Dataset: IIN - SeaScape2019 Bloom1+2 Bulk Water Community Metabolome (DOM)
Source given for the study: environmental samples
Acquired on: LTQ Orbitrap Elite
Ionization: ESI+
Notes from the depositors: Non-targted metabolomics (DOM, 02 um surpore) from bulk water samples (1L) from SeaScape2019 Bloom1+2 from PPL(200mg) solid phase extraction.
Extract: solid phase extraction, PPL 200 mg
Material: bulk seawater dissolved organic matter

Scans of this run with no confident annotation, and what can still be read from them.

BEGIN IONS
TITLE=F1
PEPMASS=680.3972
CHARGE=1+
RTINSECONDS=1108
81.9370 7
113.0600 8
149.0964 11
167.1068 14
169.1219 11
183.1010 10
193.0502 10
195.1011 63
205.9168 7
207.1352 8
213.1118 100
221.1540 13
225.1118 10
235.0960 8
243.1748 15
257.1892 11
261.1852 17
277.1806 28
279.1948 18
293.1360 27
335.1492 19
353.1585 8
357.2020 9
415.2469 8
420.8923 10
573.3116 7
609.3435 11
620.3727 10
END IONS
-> Ion formula probably C36H58NO11+. Estimated probability 0.60.
Peak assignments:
- m/z 113.0600 C6H9O2+
- m/z 149.0964 C10H13O+
- m/z 167.1068 C10H15O2+
- m/z 169.1219 C10H17O2+
- m/z 183.1010 C10H15O3+
- m/z 195.1011 C11H15O3+
- m/z 213.1118 C11H17O4+
- m/z 221.1540 C14H21O2+
- m/z 225.1118 C12H17O4+
- m/z 235.0960 C13H15O4+
- m/z 257.1892 C18H25O+
- m/z 261.1852 C17H25O2+
- m/z 279.1948 C17H27O3+
- m/z 335.1492 C18H23O6+
- m/z 353.1585 C18H25O7+
- m/z 415.2469 C25H35O5+

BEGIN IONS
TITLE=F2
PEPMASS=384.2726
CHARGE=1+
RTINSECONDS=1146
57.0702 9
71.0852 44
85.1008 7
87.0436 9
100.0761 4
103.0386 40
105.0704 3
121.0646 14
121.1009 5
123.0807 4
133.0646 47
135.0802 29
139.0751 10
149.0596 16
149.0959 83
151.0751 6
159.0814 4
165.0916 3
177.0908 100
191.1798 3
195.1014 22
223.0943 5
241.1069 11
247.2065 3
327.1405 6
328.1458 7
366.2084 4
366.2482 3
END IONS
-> Ion C21H38NO5+, likely [M+NH4]+ of C21H34O5; structure open. Estimated probability 0.90.
Peak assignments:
- m/z 57.0702 C4H9+
- m/z 71.0852 C5H11+
- m/z 85.1008 C6H13+
- m/z 87.0436 C4H7O2+
- m/z 103.0386 C4H7O3+
- m/z 121.0646 C8H9O+
- m/z 121.1009 C9H13+
- m/z 133.0646 C9H9O+
- m/z 135.0802 C9H11O+
- m/z 139.0751 C8H11O2+
- m/z 149.0596 C9H9O2+
- m/z 149.0959 C10H13O+
- m/z 151.0751 C9H11O2+
- m/z 177.0908 C11H13O2+
- m/z 195.1014 C11H15O3+ loss of C10H23NO2
- m/z 241.1069 C12H17O5+ loss of C9H21N

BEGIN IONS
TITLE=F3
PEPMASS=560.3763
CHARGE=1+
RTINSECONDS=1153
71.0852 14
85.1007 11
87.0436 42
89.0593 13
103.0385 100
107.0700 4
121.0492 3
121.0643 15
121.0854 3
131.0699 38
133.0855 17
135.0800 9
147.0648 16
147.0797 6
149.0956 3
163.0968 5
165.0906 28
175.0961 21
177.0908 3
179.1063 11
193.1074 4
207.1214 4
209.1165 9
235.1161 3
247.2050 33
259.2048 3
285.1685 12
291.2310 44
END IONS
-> Tentatively CCCCCCCCCc1ccc(OCCOCCOCCOCCOCCOCCOCC(=O)O)cc1 or a related isomer (C29H50O9, [M+NH4]+). Estimated probability 0.52.
Structure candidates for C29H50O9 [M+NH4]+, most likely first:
- CCCCCCCCCc1ccc(OCCOCCOCCOCCOCCOCCOCC(=O)O)cc1 (0.36)
- CCC(C)CCC(CC)c1ccc(OCCOCCOCCOCCOCCOCCOCC(=O)O)cc1 (0.08)
- none of these (0.56)
Peak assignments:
- m/z 71.0852 C5H11+
- m/z 85.1007 C6H13+
- m/z 87.0436 C4H7O2+
- m/z 89.0593 C4H9O2+
- m/z 103.0385 C4H7O3+
- m/z 107.0700 C4H11O3+
- m/z 121.0643 C8H9O+
- m/z 131.0699 C6H11O3+
- m/z 133.0855 C6H13O3+
- m/z 135.0800 C9H11O+
- m/z 147.0648 C6H11O4+
- m/z 147.0797 C10H11O+
- m/z 163.0968 C7H15O4+
- m/z 165.0906 C10H13O2+
- m/z 175.0961 C8H15O4+
- m/z 179.1063 C11H15O2+
- m/z 209.1165 C12H17O3+
- m/z 247.2050 C17H27O+
- m/z 285.1685 C15H25O5+
- m/z 291.2310 C19H31O2+

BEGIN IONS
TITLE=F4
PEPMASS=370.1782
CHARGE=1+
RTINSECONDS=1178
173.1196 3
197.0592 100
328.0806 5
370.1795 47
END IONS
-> Formula candidates: C25H24NO2+ 0.79; C17H28N3O4S+ 0.20.

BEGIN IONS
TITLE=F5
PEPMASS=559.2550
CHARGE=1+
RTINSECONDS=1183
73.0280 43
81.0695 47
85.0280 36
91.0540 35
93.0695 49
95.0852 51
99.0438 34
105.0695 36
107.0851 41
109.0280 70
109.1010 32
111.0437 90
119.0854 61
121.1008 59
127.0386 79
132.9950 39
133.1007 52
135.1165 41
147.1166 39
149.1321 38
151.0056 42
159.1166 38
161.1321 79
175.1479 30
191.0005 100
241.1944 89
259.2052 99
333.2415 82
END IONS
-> Ion formula probably C27H43O10S+. Estimated probability 0.54.
Peak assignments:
- m/z 73.0280 C3H5O2+
- m/z 81.0695 C6H9+
- m/z 85.0280 C4H5O2+
- m/z 91.0540 C7H7+
- m/z 93.0695 C7H9+
- m/z 95.0852 C7H11+
- m/z 99.0438 C5H7O2+
- m/z 105.0695 C8H9+
- m/z 107.0851 C8H11+
- m/z 109.0280 C6H5O2+
- m/z 109.1010 C8H13+
- m/z 111.0437 C6H7O2+
- m/z 119.0854 C9H11+
- m/z 121.1008 C9H13+
- m/z 127.0386 C6H7O3+
- m/z 132.9950 C4H5O3S+
- m/z 133.1007 C10H13+
- m/z 135.1165 C10H15+
- m/z 147.1166 C11H15+
- m/z 149.1321 C11H17+
- m/z 151.0056 C4H7O4S+
- m/z 159.1166 C12H15+
- m/z 161.1321 C12H17+
- m/z 175.1479 C13H19+
- m/z 191.0005 C6H7O5S+
- m/z 241.1944 C18H25+
- m/z 259.2052 C18H27O+
- m/z 333.2415 C21H33O3+

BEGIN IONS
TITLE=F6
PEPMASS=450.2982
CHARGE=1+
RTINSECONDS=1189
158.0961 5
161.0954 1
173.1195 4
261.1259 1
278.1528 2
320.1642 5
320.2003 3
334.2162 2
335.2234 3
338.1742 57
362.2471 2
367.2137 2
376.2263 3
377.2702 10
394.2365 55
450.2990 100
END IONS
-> Ion C29H40NO3+, likely [M+H]+ of C29H39NO3; structure open. Estimated probability 0.73.
Peak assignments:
- m/z 158.0961 C11H12N+
- m/z 278.1528 C19H20NO+ loss of C10H20O2
- m/z 320.1642 C21H22NO2+ loss of C8H18O
- m/z 320.2003 C22H26NO+ loss of C7H14O2
- m/z 338.1742 C21H24NO3+ loss of C8H16
- m/z 362.2471 C25H32NO+ loss of C4H8O2
- m/z 376.2263 C25H30NO2+ loss of C4H10O
- m/z 377.2702 C26H35NO+•
- m/z 394.2365 C25H32NO3+ loss of C4H8
- m/z 450.2990 precursor

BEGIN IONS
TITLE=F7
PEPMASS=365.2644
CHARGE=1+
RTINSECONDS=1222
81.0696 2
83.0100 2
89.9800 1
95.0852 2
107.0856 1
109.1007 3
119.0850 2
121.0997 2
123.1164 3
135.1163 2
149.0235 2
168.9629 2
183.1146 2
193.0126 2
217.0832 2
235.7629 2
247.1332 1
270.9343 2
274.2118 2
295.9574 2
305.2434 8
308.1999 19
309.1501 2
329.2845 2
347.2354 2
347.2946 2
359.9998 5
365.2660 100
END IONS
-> Ion formula probably C20H38NaO4+. This ion alone may not settle the call.

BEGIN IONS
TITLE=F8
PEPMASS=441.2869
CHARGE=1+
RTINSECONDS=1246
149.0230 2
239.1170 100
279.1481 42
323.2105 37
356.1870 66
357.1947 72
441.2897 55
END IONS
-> Formula candidates: C22H41N4O3S+ 0.42; C30H37N2O+ 0.14.

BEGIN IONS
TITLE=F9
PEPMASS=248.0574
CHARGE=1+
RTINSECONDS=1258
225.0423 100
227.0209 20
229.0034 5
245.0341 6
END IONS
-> Reads as siloxane background ion. Estimated probability 0.95.

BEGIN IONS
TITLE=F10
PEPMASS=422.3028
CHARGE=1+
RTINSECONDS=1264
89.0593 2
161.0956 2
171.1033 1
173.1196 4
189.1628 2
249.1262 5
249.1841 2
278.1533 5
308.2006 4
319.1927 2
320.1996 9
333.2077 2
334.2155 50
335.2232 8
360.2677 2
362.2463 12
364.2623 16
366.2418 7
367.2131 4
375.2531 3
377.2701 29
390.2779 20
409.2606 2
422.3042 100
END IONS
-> Ion formula probably C28H40NO2+. Estimated probability 0.89.
Peak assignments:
- m/z 249.1262 C18H17O+ loss of C10H23NO
- m/z 278.1533 C19H20NO+ loss of C9H20O
- m/z 308.2006 C21H26NO+ loss of C7H14O
- m/z 320.1996 C22H26NO+ loss of C6H14O
- m/z 334.2155 C23H28NO+ loss of C5H12O
- m/z 335.2232 C23H29NO+•
- m/z 360.2677 C26H34N+ loss of C2H6O2
- m/z 362.2463 C25H32NO+ loss of C3H8O
- m/z 364.2623 C25H34NO+ loss of C3H6O
- m/z 366.2418 C24H32NO2+ loss of C4H8
- m/z 377.2701 C26H35NO+•
- m/z 390.2779 C27H36NO+ loss of CH4O
- m/z 422.3042 precursor

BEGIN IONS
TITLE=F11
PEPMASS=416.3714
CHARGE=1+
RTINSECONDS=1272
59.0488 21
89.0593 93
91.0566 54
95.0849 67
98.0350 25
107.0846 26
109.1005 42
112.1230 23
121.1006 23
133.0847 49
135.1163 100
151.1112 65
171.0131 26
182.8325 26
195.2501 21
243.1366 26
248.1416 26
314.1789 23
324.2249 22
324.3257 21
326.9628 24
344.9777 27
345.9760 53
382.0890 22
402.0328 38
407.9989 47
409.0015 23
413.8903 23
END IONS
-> Ion formula probably C24H50NO4+.

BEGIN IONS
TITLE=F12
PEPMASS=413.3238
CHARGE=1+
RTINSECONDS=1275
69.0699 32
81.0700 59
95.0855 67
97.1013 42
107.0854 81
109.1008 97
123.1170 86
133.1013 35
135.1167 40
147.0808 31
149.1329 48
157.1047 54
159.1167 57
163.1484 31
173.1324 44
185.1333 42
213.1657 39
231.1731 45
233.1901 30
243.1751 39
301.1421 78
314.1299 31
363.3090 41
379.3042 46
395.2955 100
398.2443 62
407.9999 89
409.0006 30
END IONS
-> Ion formula probably C24H45O5+. Estimated probability 0.84.
Peak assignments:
- m/z 69.0699 C5H9+
- m/z 81.0700 C6H9+
- m/z 95.0855 C7H11+
- m/z 97.1013 C7H13+
- m/z 107.0854 C8H11+
- m/z 109.1008 C8H13+
- m/z 123.1170 C9H15+
- m/z 133.1013 C10H13+
- m/z 135.1167 C10H15+
- m/z 147.0808 C10H11O+
- m/z 149.1329 C11H17+
- m/z 159.1167 C12H15+
- m/z 163.1484 C12H19+
- m/z 173.1324 C13H17+
- m/z 363.3090 C20H43O5+ loss of C4H2

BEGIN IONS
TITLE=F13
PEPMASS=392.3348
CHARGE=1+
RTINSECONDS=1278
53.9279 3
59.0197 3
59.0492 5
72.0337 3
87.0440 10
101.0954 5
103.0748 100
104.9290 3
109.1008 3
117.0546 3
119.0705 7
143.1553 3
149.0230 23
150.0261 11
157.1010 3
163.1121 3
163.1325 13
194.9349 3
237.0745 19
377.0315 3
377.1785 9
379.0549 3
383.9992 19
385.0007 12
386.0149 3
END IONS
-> Formula candidates: C21H46NO5+ 0.51. If right, neutral C21H42O5, [M+NH4]+. Under C21H46NO5+: peaks explained: 163.1325 C8H19O3+, 119.0705 C5H11O3+, 103.0748 C5H11O2+, 101.0954 C6H13O+, 87.0440 C4H7O2+, 59.0492 C3H7O+.

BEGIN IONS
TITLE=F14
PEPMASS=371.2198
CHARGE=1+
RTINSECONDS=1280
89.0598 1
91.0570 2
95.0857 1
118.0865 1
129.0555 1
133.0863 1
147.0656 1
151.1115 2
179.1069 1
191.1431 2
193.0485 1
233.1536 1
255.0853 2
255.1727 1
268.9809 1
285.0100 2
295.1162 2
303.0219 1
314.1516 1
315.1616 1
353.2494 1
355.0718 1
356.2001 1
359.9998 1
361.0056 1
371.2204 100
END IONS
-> Ion formula probably C23H31O4+.

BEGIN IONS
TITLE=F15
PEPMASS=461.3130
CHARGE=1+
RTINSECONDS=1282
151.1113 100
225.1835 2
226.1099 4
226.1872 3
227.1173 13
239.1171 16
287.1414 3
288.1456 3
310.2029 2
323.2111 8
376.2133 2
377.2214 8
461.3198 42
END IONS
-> By mass alone: 151.1113 C10H15O+. Formula candidates: C22H45N4O4S+ 0.16.
